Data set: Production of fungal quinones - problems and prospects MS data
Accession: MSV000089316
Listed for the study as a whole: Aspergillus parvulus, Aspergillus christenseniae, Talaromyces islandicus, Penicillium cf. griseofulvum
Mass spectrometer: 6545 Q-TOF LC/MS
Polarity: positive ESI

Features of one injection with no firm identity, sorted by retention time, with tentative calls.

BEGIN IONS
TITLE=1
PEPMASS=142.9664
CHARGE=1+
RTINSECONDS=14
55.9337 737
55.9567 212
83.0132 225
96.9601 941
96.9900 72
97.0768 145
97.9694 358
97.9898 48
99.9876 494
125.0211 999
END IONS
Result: Ion formula probably C3H5Cl2O2+. Much of the strong signal is not assigned to this ion.

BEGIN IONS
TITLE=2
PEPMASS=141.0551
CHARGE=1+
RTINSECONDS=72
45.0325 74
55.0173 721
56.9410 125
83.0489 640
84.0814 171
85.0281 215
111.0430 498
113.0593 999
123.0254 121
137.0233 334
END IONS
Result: Neutral losses: CO to 113.0593, CH2O to 111.0430. Low-mass fragments fit 85.0281 C4H5O2+, 55.0173 C3H3O+, 45.0325 C2H5O+.

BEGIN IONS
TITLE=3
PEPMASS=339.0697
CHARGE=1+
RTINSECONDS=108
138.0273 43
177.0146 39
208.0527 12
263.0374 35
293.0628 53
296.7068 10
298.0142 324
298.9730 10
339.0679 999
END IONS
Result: Neutral losses: CH2O2 to 293.0628, C6H10O5 to 177.0146.

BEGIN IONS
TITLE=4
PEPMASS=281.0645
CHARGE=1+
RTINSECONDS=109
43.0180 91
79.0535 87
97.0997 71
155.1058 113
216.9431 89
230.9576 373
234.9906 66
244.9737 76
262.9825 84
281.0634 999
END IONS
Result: Low-mass fragments fit 79.0535 C6H7+, 43.0180 C2H3O+.

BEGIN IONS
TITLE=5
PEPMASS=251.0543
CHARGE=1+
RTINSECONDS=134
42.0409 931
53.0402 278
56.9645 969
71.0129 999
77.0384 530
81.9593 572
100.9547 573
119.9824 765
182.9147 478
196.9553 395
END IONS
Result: Likely inorganic or metal-containing ion.

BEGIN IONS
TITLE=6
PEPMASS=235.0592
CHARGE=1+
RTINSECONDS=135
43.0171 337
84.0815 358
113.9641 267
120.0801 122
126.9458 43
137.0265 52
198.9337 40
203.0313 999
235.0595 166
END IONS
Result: Neutral losses: CH4O to 203.0313. Low-mass fragments fit 43.0171 C2H3O+.

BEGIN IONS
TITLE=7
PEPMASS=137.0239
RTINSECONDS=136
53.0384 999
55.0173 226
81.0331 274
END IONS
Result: Ion formula C7H5O3+; adduct and structure open.
Peak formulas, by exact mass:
  81.0331 = C5H5O+ loss of C2O2
  55.0173 = C3H3O+ loss of C4H2O2
  53.0384 = C4H5+ loss of C3O3
Ranked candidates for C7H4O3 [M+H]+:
  2,5-dihydroxybicyclo[4.1.0]hepta-1,3,5-trien-7-one, O=c1c2c(O)ccc(O)c12, p=0.07
  furo[2,3-b]pyran-6-one, O=c1ccc2ccoc2o1, p=0.05
  O=c1ccoc2ccoc12 (in silico), p=0.04
  furo[3,4-b]pyran-4-one, O=c1ccoc2cocc12, p=0.03
  not listed, p=0.81

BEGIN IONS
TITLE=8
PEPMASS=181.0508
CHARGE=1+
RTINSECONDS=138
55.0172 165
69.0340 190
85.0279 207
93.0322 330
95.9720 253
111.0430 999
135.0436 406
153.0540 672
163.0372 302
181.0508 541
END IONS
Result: Tentative formulas, best first: C9H9O4+ (53% of fragment height). Assuming C9H9O4+: peaks explained: 153.0540 C8H9O3+, 135.0436 C8H7O2+, 111.0430 C6H7O2+, 85.0279 C4H5O2+, 69.0340 C4H5O+, 55.0172 C3H3O+. Neutral losses: CO to 153.0540, CH2O2 to 135.0436.

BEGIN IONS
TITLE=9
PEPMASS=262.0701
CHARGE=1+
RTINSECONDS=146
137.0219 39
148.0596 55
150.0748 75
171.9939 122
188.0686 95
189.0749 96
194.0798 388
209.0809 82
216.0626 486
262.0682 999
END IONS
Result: Ion formula probably C11H13NNaO5+.
Peak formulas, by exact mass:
  262.0682 = C11H13NNaO5+ precursor
  216.0626 = C10H11NNaO3+ loss of CH2O2
  209.0809 = C11H13O4+ loss of NNaO
  194.0798 = C10H12NO3+ loss of CHNaO2
  148.0596 = C5H10NO4+
  137.0219 = C7H5O3+

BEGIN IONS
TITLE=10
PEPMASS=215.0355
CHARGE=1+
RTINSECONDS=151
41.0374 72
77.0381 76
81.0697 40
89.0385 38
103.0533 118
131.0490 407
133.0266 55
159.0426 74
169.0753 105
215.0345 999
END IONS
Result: Ion formula probably C12H7O4+.
Peak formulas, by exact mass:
  215.0345 = C12H7O4+ precursor
  159.0426 = C10H7O2+ loss of C2O2
  131.0490 = C9H7O+ loss of C3O3
Ranked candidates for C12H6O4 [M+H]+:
  5-phenylcyclohex-5-ene-1,2,3,4-tetrone, O=c1cc(-c2ccccc2)c(=O)c(=O)c1=O, p=0.13
  3-(5-oxofuran-2-ylidene)-1-benzofuran-2-one, O=C1C=CC(=C2C(=O)Oc3ccccc32)O1, p=0.04
  not listed, p=0.83

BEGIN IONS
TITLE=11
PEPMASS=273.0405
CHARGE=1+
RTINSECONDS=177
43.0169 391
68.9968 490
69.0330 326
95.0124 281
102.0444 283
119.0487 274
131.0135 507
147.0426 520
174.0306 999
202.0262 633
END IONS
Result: Ion formula probably C14H9O6+.
Peak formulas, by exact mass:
  202.0262 = C11H6O4+•
  174.0306 = C10H6O3+•
  95.0124 = C5H3O2+
  68.9968 = C3HO2+
  43.0169 = C2H3O+

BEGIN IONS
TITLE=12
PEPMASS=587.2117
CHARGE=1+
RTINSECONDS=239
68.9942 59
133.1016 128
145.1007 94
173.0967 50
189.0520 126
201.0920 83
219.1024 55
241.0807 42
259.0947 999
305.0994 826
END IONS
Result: Ion formula probably C28H36NaO12+. This scan alone may not settle the call.
Peak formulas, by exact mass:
  259.0947 = C15H15O4+
  189.0520 = C9H10NaO3+
  145.1007 = C11H13+
  133.1016 = C10H13+
  68.9942 = CH2NaO2+

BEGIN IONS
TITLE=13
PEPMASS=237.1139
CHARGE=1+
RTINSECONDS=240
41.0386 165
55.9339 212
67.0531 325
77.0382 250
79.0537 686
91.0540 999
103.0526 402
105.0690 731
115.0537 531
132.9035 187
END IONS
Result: C13H17O4+; most likely C13H16O4 as [M+H]+. No structure assigned.
Peak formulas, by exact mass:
  115.0537 = C9H7+
  105.0690 = C8H9+
  91.0540 = C7H7+
  79.0537 = C6H7+
  77.0382 = C6H5+
  67.0531 = C5H7+
  41.0386 = C3H5+

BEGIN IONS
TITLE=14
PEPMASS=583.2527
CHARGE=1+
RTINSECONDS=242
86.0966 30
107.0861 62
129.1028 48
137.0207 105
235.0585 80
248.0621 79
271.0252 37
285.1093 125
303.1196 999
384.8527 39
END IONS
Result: Ion formula probably C30H40NaO10+.
Peak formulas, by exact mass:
  303.1196 = C15H20NaO5+
  285.1093 = C15H18NaO4+
  235.0585 = C12H11O5+
  137.0207 = C5H6NaO3+
  107.0861 = C8H11+

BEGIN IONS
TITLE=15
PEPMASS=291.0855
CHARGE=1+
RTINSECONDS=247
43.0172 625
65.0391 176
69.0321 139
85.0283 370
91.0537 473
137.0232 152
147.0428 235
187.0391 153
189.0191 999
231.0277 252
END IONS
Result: Ion formula probably C13H16NaO6+.
Peak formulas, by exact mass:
  187.0391 = C11H7O3+
  147.0428 = C9H7O2+
  137.0232 = C7H5O3+
  91.0537 = C7H7+
  85.0283 = C4H5O2+
  65.0391 = C5H5+
  43.0172 = C2H3O+
